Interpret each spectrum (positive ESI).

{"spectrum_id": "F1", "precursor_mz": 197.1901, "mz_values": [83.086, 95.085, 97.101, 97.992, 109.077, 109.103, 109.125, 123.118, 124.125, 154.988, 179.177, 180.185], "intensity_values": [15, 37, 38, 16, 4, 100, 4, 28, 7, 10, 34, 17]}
The ion is C13H25O+. This scan alone may not settle the call. Observed at 6.5 min.

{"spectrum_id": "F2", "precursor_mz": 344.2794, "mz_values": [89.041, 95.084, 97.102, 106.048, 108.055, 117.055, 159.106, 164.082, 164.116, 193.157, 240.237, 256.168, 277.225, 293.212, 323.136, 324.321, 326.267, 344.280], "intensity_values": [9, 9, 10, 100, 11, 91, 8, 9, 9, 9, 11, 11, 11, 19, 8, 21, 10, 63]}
Tentative composition C19H38NO4+. Observed at 6.5 min.

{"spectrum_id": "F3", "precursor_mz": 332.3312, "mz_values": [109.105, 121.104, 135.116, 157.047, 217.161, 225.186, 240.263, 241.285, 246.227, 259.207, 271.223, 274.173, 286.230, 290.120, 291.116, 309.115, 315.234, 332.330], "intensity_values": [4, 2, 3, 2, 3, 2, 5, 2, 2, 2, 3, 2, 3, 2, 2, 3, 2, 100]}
Tentative composition C23H42N+. Observed at 6.5 min.

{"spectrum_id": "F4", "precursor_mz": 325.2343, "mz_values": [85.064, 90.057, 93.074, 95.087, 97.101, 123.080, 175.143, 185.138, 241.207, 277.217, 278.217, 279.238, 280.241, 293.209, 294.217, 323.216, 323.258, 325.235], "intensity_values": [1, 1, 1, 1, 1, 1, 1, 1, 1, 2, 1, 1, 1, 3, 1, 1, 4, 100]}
The ion is C19H33O4+. This scan alone may not settle the call. Observed at 6.5 min.

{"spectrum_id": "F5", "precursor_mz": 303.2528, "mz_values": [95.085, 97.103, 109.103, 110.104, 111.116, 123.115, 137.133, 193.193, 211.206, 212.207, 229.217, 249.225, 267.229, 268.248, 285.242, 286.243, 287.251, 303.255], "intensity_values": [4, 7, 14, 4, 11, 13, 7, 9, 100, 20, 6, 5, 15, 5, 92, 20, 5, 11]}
A weak lead: MG 14:0, C17H34O4, [M+H]+. This scan alone may not settle the call. Observed at 6.6 min.
Peak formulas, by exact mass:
  95.085: C7H11+
  111.116: C8H15+
  137.133: C10H17+
  211.206: C14H27O+ (C3H8O3 lost)
  229.217: C14H29O2+ (C3H6O2 lost)
  285.242: C17H33O3+ (H2O lost)
  303.255: precursor

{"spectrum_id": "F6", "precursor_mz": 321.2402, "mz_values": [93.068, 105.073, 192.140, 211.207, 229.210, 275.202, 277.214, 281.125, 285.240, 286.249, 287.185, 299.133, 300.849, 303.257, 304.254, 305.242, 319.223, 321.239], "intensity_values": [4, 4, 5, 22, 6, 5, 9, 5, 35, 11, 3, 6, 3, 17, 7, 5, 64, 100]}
Tentative composition C20H33O3+. This scan alone may not settle the call. Observed at 6.6 min.

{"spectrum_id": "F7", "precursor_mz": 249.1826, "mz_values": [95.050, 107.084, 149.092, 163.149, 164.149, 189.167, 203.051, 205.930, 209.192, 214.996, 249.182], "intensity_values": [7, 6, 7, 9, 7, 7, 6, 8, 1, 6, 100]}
The ion is C14H26NaO2+. This ion alone may not settle the call. Observed at 6.6 min.

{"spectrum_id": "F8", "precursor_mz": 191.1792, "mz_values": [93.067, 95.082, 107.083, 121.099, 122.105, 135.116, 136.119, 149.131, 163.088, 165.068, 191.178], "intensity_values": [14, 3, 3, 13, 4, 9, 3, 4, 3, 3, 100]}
The ion is C14H23+. This scan alone may not settle the call. Observed at 6.6 min.

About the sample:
Species: Homo sapiens
Acquired on: maXis
Preparation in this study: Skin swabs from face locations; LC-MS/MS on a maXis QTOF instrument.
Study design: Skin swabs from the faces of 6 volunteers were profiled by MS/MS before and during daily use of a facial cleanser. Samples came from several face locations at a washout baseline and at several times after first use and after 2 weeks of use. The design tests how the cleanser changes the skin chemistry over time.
Time: day 14, 88 hours after use
Treatment: Colgate facial cleanser
Material: facial skin swab
Project: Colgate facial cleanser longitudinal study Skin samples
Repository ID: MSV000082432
